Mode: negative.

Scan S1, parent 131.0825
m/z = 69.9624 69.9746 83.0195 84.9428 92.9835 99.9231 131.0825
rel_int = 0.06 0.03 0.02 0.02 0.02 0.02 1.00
Tentative composition C5H11N2O2-.

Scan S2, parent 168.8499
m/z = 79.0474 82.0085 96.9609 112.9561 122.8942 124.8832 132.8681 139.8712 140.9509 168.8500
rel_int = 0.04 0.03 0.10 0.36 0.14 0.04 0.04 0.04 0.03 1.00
Reads as inorganic or metal-containing ion. (p = 0.65).

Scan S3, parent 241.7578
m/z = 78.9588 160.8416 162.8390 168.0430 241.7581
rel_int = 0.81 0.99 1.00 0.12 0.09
Reads as inorganic or metal-containing ion. (p = 0.80).

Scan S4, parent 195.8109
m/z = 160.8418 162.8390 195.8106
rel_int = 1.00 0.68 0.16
Reads as inorganic or metal-containing ion. (p = 0.80).

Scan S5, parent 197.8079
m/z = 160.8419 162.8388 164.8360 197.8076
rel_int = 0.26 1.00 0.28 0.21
Reads as inorganic or metal-containing ion. (p = 0.80).

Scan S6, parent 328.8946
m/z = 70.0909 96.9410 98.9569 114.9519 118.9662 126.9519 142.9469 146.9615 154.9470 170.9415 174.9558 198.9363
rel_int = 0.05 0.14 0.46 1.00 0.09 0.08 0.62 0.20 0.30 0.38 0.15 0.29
Reads as inorganic or metal-containing ion. (p = 0.80).

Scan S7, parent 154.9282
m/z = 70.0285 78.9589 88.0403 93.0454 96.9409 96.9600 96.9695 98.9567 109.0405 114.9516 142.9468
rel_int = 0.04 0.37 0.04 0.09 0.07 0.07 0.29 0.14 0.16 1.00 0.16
Reads as inorganic or metal-containing ion. (p = 0.65).

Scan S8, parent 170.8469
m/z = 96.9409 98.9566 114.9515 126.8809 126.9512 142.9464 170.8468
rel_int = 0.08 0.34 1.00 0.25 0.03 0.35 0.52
Reads as inorganic or metal-containing ion. (p = 0.80).
